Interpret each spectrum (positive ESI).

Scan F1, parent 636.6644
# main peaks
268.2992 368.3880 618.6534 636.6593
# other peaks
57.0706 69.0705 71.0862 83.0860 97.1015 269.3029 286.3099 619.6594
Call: The ion is C42H86NO2+. Eluted at 17.5 min.

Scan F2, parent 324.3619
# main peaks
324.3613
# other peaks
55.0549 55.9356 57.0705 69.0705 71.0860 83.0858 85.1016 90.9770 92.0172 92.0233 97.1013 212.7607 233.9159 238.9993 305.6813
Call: Fragments with one fitting formula: 97.1013 C7H13+, 85.1016 C6H13+, 83.0858 C6H11+, 71.0860 C5H11+, 69.0705 C5H9+, 57.0705 C4H9+, 55.0549 C4H7+. No confident formula. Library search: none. Eluted at 17.6 min.

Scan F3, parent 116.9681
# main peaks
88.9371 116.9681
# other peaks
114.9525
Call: Reads as inorganic or metal-containing ion. Eluted at 17.6 min.

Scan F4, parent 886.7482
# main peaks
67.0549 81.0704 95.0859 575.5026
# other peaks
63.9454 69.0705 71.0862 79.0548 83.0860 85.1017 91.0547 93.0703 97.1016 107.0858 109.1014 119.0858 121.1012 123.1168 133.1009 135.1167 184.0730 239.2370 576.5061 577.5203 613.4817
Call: The ion is C55H100NO7+. Eluted at 17.7 min.

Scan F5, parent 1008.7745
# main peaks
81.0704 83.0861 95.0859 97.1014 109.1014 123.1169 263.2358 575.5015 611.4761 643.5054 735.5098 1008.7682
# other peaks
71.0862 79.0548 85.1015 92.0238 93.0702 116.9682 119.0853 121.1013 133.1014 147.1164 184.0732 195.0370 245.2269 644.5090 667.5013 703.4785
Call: Fragments with one fitting formula: 133.1014 C10H13+, 123.1169 C9H15+, 121.1013 C9H13+, 119.0853 C9H11+, 109.1014 C8H13+, 97.1014 C7H13+, 95.0859 C7H11+, 93.0702 C7H9+, 85.1015 C6H13+, 83.0861 C6H11+, 81.0704 C6H9+, 79.0548 C6H7+, 71.0862 C5H11+. No confident formula. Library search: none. Eluted at 17.6 min.

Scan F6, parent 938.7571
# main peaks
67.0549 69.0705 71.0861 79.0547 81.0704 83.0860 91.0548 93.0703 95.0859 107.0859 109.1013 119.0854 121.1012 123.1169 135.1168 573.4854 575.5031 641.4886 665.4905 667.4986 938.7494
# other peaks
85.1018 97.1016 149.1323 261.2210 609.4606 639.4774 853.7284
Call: Fragments with one fitting formula: 149.1323 C11H17+, 135.1168 C10H15+, 123.1169 C9H15+, 121.1012 C9H13+, 119.0854 C9H11+, 109.1013 C8H13+, 107.0859 C8H11+, 97.1016 C7H13+, 95.0859 C7H11+, 93.0703 C7H9+, 91.0548 C7H7+, 85.1018 C6H13+, 83.0860 C6H11+, 81.0704 C6H9+, 79.0547 C6H7+, 71.0861 C5H11+, 69.0705 C5H9+, 67.0549 C5H7+. Often a marker: 91.0548 (benzyl or tropylium); isomers are possible. No confident formula. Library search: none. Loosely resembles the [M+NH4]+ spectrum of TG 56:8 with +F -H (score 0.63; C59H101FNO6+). Eluted at 17.6 min.

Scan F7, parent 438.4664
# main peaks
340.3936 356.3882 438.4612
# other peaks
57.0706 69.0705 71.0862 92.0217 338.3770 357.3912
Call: Tentative composition C29H60NO+. Eluted at 17.5 min.

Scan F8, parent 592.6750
# main peaks
592.6746 [C41H86N+ (precursor)]
# other peaks
57.0707 [C4H9+] 65.9650 69.0706 [C5H9+] 71.0861 [C5H11+] 85.1017 [C6H13+] 92.0229 256.2993 284.3306 285.3356 312.3618 340.3932
Call: The ion is C41H86N+. Eluted at 17.5 min.

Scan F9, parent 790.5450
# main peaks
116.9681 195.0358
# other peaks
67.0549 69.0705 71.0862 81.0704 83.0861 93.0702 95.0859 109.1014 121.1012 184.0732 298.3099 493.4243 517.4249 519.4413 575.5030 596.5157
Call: Fragments with one fitting formula: 95.0859 C7H11+, 81.0704 C6H9+, 69.0705 C5H9+, 67.0549 C5H7+. No confident formula. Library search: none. Eluted at 17.6 min.

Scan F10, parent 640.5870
# main peaks
75.0447 [C3H7O2+] 85.0653 [C5H9O+] 95.0859 [C7H11+] 116.9681 195.0359 640.5858 [C39H78NO5+ (precursor)]
# other peaks
55.0550 [C4H7+] 59.0498 67.0549 [C5H7+] 69.0705 [C5H9+] 81.0704 [C6H9+] 83.0861 [C6H11+] 92.0193 97.1016 [C7H13+] 109.1014 [C8H13+] 111.1171 123.1167 267.2681 [C18H35O+] 295.2994 [C20H39O+] 564.5710 [C37H74NO2+ (loss of C2H4O3)]
Call: Tentative composition C39H78NO5+. Eluted at 17.6 min.

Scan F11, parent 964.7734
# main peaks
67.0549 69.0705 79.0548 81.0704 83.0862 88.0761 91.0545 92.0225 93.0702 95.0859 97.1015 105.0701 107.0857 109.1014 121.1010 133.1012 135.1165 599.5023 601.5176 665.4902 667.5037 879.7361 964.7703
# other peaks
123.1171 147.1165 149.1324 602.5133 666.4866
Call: Fragments with one fitting formula: 149.1324 C11H17+, 133.1012 C10H13+, 123.1171 C9H15+, 121.1010 C9H13+, 109.1014 C8H13+, 107.0857 C8H11+, 105.0701 C8H9+, 97.1015 C7H13+, 95.0859 C7H11+, 93.0702 C7H9+, 91.0545 C7H7+, 88.0761 C4H10NO+, 83.0862 C6H11+, 81.0704 C6H9+, 79.0548 C6H7+, 69.0705 C5H9+, 67.0549 C5H7+. Often a marker: 91.0545 (benzyl or tropylium); isomers are possible. No confident formula. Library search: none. Eluted at 17.7 min.

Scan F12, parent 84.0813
# main peaks
53.0029 55.0551 [C4H7+ (loss of CH3N)] 84.0813 [C5H10N+ (precursor)]
# other peaks
56.0585
Call: Tentative composition C5H10N+. Eluted at 17.7 min.

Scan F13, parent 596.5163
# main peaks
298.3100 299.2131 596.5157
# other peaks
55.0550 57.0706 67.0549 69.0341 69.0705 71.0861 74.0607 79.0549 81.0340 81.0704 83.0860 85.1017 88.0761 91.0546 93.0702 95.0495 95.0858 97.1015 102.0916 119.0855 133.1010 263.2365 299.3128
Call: Fragments with one fitting formula: 102.0916 C5H12NO+, 97.1015 C7H13+, 95.0858 C7H11+, 88.0761 C4H10NO+, 85.1017 C6H13+, 83.0860 C6H11+, 81.0704 C6H9+, 81.0340 C5H5O+, 71.0861 C5H11+, 69.0705 C5H9+, 69.0341 C4H5O+. No confident formula. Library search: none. Eluted at 17.6 min.

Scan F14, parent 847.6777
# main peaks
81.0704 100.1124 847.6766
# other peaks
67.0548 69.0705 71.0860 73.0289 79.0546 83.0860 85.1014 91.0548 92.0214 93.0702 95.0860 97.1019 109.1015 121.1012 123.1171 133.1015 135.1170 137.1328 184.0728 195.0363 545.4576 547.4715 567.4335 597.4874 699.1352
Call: Fragments with one fitting formula: 137.1328 C10H17+, 135.1170 C10H15+, 133.1015 C10H13+, 123.1171 C9H15+, 121.1012 C9H13+, 109.1015 C8H13+, 100.1124 C6H14N+, 97.1019 C7H13+, 95.0860 C7H11+, 93.0702 C7H9+, 91.0548 C7H7+, 85.1014 C6H13+, 83.0860 C6H11+, 81.0704 C6H9+, 79.0546 C6H7+, 73.0289 C3H5O2+, 71.0860 C5H11+, 69.0705 C5H9+, 67.0548 C5H7+. No confident formula. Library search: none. Eluted at 17.6 min.

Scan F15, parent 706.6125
# main peaks
81.0704 [C6H9+] 83.0860 [C6H11+] 95.0859 [C7H11+] 105.0702 [C8H9+] 109.1014 [C8H13+] 133.1010 [C10H13+] 145.1008 [C11H13+] 147.1165 [C11H15+] 159.1165 [C12H15+] 161.1322 [C12H17+] 324.3619 325.3656 367.3351 369.3506 385.3460
# other peaks
67.0548 [C5H7+] 69.0705 [C5H9+] 71.0862 [C5H11+] 93.0702 [C7H9+] 97.1016 [C7H13+] 107.0857 [C8H11+] 119.0857 [C9H11+] 121.1012 [C9H13+] 131.0852 [C10H11+] 135.1168 [C10H15+] 149.1321 [C11H17+] 173.1321 [C13H17+] 213.1636 [C16H21+]
Call: The ion is C47H80NO3+. Likely class: Steroids and steroid derivatives. Eluted at 17.6 min.

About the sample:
Source: Homo sapiens
Instrument: Q-Exactive MS
Study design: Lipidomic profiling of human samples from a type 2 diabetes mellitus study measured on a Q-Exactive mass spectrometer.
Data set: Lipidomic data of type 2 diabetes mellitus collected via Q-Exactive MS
